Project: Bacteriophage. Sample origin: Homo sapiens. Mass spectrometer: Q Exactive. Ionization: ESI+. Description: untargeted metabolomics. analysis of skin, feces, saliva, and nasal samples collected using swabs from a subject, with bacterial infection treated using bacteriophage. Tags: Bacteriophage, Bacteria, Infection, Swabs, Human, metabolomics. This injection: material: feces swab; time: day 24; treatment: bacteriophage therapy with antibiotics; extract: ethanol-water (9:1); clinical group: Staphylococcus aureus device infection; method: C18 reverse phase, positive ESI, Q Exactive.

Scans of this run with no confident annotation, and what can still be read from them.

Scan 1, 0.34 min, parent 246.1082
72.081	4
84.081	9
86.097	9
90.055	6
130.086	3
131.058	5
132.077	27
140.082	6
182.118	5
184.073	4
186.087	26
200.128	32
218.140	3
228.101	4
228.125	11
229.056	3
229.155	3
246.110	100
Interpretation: Ion formula probably C9H16N3O5+. This scan alone may not settle the call.
Peaks:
- 246.110 C9H16N3O5+ precursor
- 186.087 C7H12N3O3+ loss of C2H4O2
- 184.073 C7H10N3O3+ loss of C2H6O2
- 140.082 C6H10N3O+ loss of C3H6O4
- 132.077 C4H10N3O2+ loss of C5H6O3
- 130.086 C6H12NO2+ loss of C3H4N2O3
- 90.055 C3H8NO2+ loss of C6H8N2O3
- 86.097 C5H12N+ loss of C4H4N2O5
- 84.081 C5H10N+ loss of C4H6N2O5
- 72.081 C4H10N+ loss of C5H6N2O5

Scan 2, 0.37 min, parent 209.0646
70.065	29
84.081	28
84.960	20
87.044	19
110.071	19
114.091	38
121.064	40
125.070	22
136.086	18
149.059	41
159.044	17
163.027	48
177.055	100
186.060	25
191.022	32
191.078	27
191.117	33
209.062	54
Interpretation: Low-mass fragments fit 110.071 C5H8N3+, 87.044 C4H7O2+. Often a marker: 110.071 (histidine immonium); isomers are possible.

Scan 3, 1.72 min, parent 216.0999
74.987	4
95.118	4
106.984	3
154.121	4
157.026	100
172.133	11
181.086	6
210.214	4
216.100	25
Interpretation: Likely formula C11H15NO2 ([M+Na]+, ion C11H15NNaO2+). This ion alone may not settle the call.
Peaks:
- 216.100 C11H15NNaO2+ precursor
- 157.026 C8H6NaO2+ loss of C3H9N

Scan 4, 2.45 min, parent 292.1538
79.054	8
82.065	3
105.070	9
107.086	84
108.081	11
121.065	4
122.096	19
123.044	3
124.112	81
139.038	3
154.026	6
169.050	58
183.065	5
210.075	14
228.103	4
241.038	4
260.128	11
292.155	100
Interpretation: Likely formula C16H21NO4 ([M+H]+, ion C16H22NO4+).
Peaks:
- 292.155 C16H22NO4+ precursor
- 260.128 C15H18NO3+ loss of CH4O
- 228.103 C14H14NO2+ loss of C2H8O2
- 210.075 C10H12NO4+ loss of C6H10
- 183.065 C9H11O4+ loss of C7H11N
- 169.050 C8H9O4+ loss of C8H13N
- 124.112 C8H14N+ loss of C8H8O4
- 122.096 C8H12N+ loss of C8H10O4
- 121.065 C8H9O+ loss of C8H13NO3
- 108.081 C7H10N+ loss of C9H12O4
- 107.086 C8H11+ loss of C8H11NO4
- 105.070 C8H9+ loss of C8H13NO4
- 79.054 C6H7+

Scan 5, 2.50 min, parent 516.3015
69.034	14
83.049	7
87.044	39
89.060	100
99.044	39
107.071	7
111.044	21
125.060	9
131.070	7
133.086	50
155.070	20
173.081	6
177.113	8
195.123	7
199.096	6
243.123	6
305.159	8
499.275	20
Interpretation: Ion formula probably C22H46NO12+.
Chance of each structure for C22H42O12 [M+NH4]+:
- OCCOCCOCCOCCOC1COC2C(OCCOCCOCCOCCO)COC12: 0.28
- O=C(CCCCC(=O)OCCOCCOCCOCCO)OCCOCCOCCOCCO: 0.06
- OCCOCCOCCOCCOCCOC1COC2C(OCCOCCOCCO)COC12 (in silico): 0.03
- none of these: 0.63
Peaks:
- 499.275 C22H43O12+ loss of NH3
- 243.123 C12H19O5+
- 199.096 C10H15O4+
- 195.123 C8H19O5+
- 177.113 C8H17O4+
- 173.081 C8H13O4+
- 155.070 C8H11O3+
- 133.086 C6H13O3+
- 131.070 C6H11O3+
- 125.060 C7H9O2+
- 111.044 C6H7O2+
- 107.071 C4H11O3+
- 99.044 C5H7O2+
- 89.060 C4H9O2+
- 87.044 C4H7O2+
- 83.049 C5H7O+
- 69.034 C4H5O+

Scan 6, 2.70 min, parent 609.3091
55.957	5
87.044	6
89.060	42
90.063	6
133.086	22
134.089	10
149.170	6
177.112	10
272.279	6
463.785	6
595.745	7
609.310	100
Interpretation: Likely formula C26H50O14 ([M+Na]+, ion C26H50NaO14+). This ion alone may not settle the call.
Peaks:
- 609.310 C26H50NaO14+ precursor
- 177.112 C8H17O4+
- 133.086 C6H13O3+
- 89.060 C4H9O2+
- 87.044 C4H7O2+

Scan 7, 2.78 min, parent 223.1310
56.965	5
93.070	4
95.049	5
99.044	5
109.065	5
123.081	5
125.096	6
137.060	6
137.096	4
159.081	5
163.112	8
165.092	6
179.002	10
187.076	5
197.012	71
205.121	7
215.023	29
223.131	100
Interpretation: Precursor loses H2O to 205.121. Low-mass fragments fit 165.092 C10H13O2+, 163.112 C11H15O+, 137.096 C9H13O+, 125.096 C8H13O+, 123.081 C8H11O+, 99.044 C5H7O2+, 95.049 C6H7O+, 93.070 C7H9+.

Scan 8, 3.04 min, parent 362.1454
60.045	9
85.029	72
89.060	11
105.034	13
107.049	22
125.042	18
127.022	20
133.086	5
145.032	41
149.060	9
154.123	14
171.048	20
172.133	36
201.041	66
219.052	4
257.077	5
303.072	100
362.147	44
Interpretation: Precursor loses C3H9N to 303.072. Candidate ion formulas, none certain: C16H28NO4S2+ 0.81. If right, neutral C16H27NO4S2, [M+H]+. If C16H28NO4S2+: fragments: 303.072 C13H19O4S2+, 201.041 C9H13OS2+, 172.133 C9H18NO2+, 171.048 C8H11O2S+, 154.123 C9H16NO+, 149.060 C9H9O2+, 145.032 C6H9O2S+, 127.022 C6H7OS+, 125.042 C7H9S+, 107.049 C7H7O+, 105.034 C7H5O+, 85.029 C4H5O2+, 60.045 C2H6NO+.

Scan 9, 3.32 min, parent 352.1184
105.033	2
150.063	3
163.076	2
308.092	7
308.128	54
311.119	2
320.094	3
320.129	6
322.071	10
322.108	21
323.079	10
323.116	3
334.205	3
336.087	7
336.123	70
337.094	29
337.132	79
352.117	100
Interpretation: Likely formula C20H17NO5 ([M+H]+, ion C20H18NO5+).

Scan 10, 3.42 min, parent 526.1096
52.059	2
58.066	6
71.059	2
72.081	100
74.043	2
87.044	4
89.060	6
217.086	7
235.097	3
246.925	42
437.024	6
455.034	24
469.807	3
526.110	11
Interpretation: Low-mass fragments fit 89.060 C4H9O2+, 72.081 C4H10N+, 58.066 C3H8N+. Candidate ion formulas, none certain: C20H26NNaO12P+ 0.17.

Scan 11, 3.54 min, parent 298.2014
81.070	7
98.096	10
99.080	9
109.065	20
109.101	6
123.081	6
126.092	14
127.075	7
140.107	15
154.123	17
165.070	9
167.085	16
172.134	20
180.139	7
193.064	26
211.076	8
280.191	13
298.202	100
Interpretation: Composition C16H28NO4+; not identified further.
Peaks:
- 298.202 C16H28NO4+ precursor
- 280.191 C16H26NO3+ loss of H2O
- 180.139 C11H18NO+ loss of C5H10O3
- 172.134 C9H18NO2+ loss of C7H10O2
- 167.085 C13H11+ loss of C3H17NO4
- 154.123 C9H16NO+ loss of C7H12O3
- 140.107 C8H14NO+ loss of C8H14O3
- 127.075 C7H11O2+ loss of C9H17NO2
- 126.092 C7H12NO+ loss of C9H16O3
- 123.081 C8H11O+ loss of C8H17NO3
- 109.101 C8H13+ loss of C8H15NO4
- 109.065 C7H9O+ loss of C9H19NO3
- 99.080 C6H11O+ loss of C10H17NO3
- 98.096 C6H12N+
- 81.070 C6H9+

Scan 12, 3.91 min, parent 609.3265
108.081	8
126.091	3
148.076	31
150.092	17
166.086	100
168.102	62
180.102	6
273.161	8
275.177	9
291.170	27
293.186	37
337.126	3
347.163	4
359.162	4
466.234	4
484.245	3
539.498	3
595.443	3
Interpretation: Likely formula C33H44N4O7 ([M+H]+, ion C33H45N4O7+). Class: Tetrapyrroles and derivatives.
Chance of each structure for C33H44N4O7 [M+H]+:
- CCC1=C(C)C(Cc2[nH]c(Cc3[nH]c(CC4NC(=O)C(C)=C4CCO)c(C)c3CCC(=O)O)c(CCC(=O)O)c2C)NC1=O: 0.10
- none of these: 0.90
Peaks:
- 466.234 C26H32N3O5+ loss of C7H13NO2
- 293.186 C16H25N2O3+
- 291.170 C16H23N2O3+
- 275.177 C16H23N2O2+
- 273.161 C16H21N2O2+
- 180.102 C10H14NO2+
- 168.102 C9H14NO2+
- 166.086 C9H12NO2+
- 150.092 C9H12NO+
- 148.076 C9H10NO+
- 108.081 C7H10N+

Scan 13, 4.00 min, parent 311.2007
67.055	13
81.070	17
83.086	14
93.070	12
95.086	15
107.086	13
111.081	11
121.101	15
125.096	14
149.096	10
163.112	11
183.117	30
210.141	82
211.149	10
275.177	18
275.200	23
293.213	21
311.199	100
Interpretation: Candidate ion formulas, none certain: C21H27O2+ 0.80. If C21H27O2+: fragment formulas: 211.149 C16H19+, 183.117 C14H15+, 163.112 C11H15O+, 149.096 C10H13O+, 125.096 C8H13O+, 121.101 C9H13+, 111.081 C7H11O+, 107.086 C8H11+, 95.086 C7H11+, 93.070 C7H9+, 83.086 C6H11+, 81.070 C6H9+, 67.055 C5H7+.

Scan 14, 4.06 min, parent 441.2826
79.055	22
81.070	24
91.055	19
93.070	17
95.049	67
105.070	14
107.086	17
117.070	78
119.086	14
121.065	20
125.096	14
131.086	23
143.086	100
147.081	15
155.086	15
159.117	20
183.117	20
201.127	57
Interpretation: Low-mass fragments fit 159.117 C12H15+, 155.086 C12H11+, 143.086 C11H11+, 131.086 C10H11+, 125.096 C8H13O+, 121.065 C8H9O+, 119.086 C9H11+, 117.070 C9H9+, 107.086 C8H11+, 105.070 C8H9+, 95.049 C6H7O+, 93.070 C7H9+, 91.055 C7H7+, 81.070 C6H9+, 79.055 C6H7+. Often a marker: 91.055 (benzyl or tropylium); isomers are possible. Candidate ion formulas, none certain: C22H42NaO7+ 0.22. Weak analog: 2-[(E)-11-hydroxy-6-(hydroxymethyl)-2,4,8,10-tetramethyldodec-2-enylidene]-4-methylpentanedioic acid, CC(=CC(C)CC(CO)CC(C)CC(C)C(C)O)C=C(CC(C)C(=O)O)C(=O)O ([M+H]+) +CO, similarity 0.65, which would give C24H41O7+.

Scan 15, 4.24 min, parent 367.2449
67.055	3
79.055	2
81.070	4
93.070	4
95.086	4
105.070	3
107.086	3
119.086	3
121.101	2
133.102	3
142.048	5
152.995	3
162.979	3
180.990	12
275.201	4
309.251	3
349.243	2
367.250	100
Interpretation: Low-mass fragments fit 133.102 C10H13+, 121.101 C9H13+, 119.086 C9H11+, 107.086 C8H11+, 105.070 C8H9+, 95.086 C7H11+, 93.070 C7H9+, 81.070 C6H9+, 79.055 C6H7+, 67.055 C5H7+.

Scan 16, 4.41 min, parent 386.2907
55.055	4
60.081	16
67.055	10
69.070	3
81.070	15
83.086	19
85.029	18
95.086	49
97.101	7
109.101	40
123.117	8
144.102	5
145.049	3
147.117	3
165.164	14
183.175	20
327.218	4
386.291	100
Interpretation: Likely formula C21H39NO5 ([M+H]+, ion C21H40NO5+).
Peaks:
- 386.291 C21H40NO5+ precursor
- 327.218 C18H31O5+ loss of C3H9N
- 183.175 C12H23O+
- 165.164 C12H21+
- 147.117 C11H15+
- 145.049 C6H9O4+
- 144.102 C7H14NO2+
- 123.117 C9H15+
- 109.101 C8H13+
- 97.101 C7H13+
- 95.086 C7H11+
- 85.029 C4H5O2+
- 83.086 C6H11+
- 81.070 C6H9+
- 69.070 C5H9+
- 67.055 C5H7+
- 60.081 C3H10N+
- 55.055 C4H7+

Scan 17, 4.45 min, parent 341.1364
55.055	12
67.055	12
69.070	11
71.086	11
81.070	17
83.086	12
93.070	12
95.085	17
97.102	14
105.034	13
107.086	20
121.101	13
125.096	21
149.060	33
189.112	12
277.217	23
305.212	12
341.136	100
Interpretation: Ion formula probably C18H22NaO5+. This ion alone may not settle the call.
Peaks:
- 341.136 C18H22NaO5+ precursor
- 189.112 C9H17O4+ loss of C9H5NaO
- 149.060 C9H9O2+ loss of C9H13NaO3
- 125.096 C8H13O+
- 121.101 C9H13+
- 107.086 C8H11+
- 105.034 C7H5O+
- 97.102 C7H13+
- 95.085 C7H11+
- 93.070 C7H9+
- 83.086 C6H11+
- 81.070 C6H9+
- 71.086 C5H11+
- 69.070 C5H9+
- 67.055 C5H7+
- 55.055 C4H7+

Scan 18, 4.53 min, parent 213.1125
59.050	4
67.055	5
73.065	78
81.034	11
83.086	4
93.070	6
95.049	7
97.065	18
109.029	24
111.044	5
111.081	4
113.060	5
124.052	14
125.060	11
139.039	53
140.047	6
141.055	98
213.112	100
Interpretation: Likely formula C11H16O4 ([M+H]+, ion C11H17O4+).
Peaks:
- 213.112 C11H17O4+ precursor
- 141.055 C7H9O3+ loss of C4H8O
- 139.039 C7H7O3+ loss of C4H10O
- 125.060 C7H9O2+ loss of C4H8O2
- 124.052 C7H8O2+•
- 113.060 C6H9O2+ loss of C5H8O2
- 111.044 C6H7O2+ loss of C5H10O2
- 109.029 C6H5O2+ loss of C5H12O2
- 97.065 C6H9O+ loss of C5H8O3
- 95.049 C6H7O+ loss of C5H10O3
- 93.070 C7H9+ loss of C4H8O4
- 81.034 C5H5O+ loss of C6H12O3
- 73.065 C4H9O+ loss of C7H8O3
- 67.055 C5H7+ loss of C6H10O4

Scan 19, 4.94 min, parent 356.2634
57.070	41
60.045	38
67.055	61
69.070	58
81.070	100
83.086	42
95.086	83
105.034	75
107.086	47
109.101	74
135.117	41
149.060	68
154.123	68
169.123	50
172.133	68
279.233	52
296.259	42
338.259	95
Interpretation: Low-mass fragments fit 172.133 C9H18NO2+, 169.123 C10H17O2+, 154.123 C9H16NO+, 135.117 C10H15+, 109.101 C8H13+, 107.086 C8H11+, 95.086 C7H11+, 83.086 C6H11+, 81.070 C6H9+, 69.070 C5H9+, 67.055 C5H7+, 60.045 C2H6NO+, 57.070 C4H9+.

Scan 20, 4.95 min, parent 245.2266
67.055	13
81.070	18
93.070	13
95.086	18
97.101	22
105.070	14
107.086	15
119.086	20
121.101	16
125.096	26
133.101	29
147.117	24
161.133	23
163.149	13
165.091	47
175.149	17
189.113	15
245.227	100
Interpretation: Composition C18H29+; not identified further.
Chance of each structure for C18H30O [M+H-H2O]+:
- octadeca-7,9,12,15-tetraen-6-ol, CCC=CCC=CCC=CC=CC(O)CCCCC: 0.34
- octadeca-3,6,10,12-tetraen-9-ol, CCC=CCC=CCC(O)C=CC=CCCCCC: 0.06
- octadeca-4,6,9,12-tetraen-3-ol, CCCCCC=CCC=CCC=CC=CC(O)CC: 0.04
- none of these: 0.56
Peaks:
- 245.227 C18H29+ precursor
- 175.149 C13H19+ loss of C5H10
- 163.149 C12H19+ loss of C6H10
- 161.133 C12H17+ loss of C6H12
- 147.117 C11H15+ loss of C7H14
- 133.101 C10H13+ loss of C8H16
- 121.101 C9H13+ loss of C9H16
- 119.086 C9H11+ loss of C9H18
- 107.086 C8H11+ loss of C10H18
- 105.070 C8H9+ loss of C10H20
- 97.101 C7H13+ loss of C11H16
- 95.086 C7H11+ loss of C11H18
- 93.070 C7H9+ loss of C11H20
- 81.070 C6H9+ loss of C12H20
- 67.055 C5H7+ loss of C13H22

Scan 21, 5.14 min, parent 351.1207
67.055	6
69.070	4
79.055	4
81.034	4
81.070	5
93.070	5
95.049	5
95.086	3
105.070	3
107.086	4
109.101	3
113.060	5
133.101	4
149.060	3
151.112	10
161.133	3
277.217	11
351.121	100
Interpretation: Composition C19H20NaO5+; not identified further. Class: Benzene and substituted derivatives. This ion alone may not settle the call.
Peaks:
- 351.121 C19H20NaO5+ precursor
- 161.133 C12H17+ loss of C7H3NaO5
- 151.112 C10H15O+
- 149.060 C9H9O2+
- 133.101 C10H13+
- 113.060 C6H9O2+
- 109.101 C8H13+
- 107.086 C8H11+
- 105.070 C8H9+
- 95.086 C7H11+
- 95.049 C6H7O+
- 93.070 C7H9+
- 81.070 C6H9+
- 81.034 C5H5O+
- 79.055 C6H7+
- 69.070 C5H9+
- 67.055 C5H7+

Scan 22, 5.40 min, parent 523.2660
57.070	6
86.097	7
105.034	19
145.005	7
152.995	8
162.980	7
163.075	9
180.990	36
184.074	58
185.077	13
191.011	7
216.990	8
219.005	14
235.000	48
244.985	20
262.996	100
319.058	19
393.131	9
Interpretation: Low-mass fragments fit 86.097 C5H12N+, 57.070 C4H9+.

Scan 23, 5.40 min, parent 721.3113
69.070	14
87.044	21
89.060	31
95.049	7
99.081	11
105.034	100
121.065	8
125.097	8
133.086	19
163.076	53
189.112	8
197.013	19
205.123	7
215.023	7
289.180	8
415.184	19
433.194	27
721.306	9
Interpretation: Low-mass fragments fit 133.086 C6H13O3+, 121.065 C8H9O+, 99.081 C6H11O+, 95.049 C6H7O+, 89.060 C4H9O2+, 87.044 C4H7O2+, 69.070 C5H9+. Often a marker: 133.086 (polyethylene glycol unit), 89.060 (polyethylene glycol unit); isomers are possible.

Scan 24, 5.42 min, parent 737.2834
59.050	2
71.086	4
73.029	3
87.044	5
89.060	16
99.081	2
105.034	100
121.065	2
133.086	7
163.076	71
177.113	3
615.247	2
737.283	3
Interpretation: Low-mass fragments fit 133.086 C6H13O3+, 89.060 C4H9O2+. Often a marker: 89.060 (polyethylene glycol unit); isomers are possible. Candidate ion formulas, none certain: C27H49N2O21+ 0.24; C39H45O14+ 0.14.

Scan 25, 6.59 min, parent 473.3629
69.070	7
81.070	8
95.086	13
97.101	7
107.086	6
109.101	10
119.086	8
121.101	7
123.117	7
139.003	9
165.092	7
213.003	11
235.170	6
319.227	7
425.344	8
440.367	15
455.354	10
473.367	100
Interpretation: Precursor loses H2O to 455.354. Low-mass fragments fit 123.117 C9H15+, 121.101 C9H13+, 119.086 C9H11+, 109.101 C8H13+, 107.086 C8H11+, 97.101 C7H13+, 95.086 C7H11+, 81.070 C6H9+, 69.070 C5H9+.
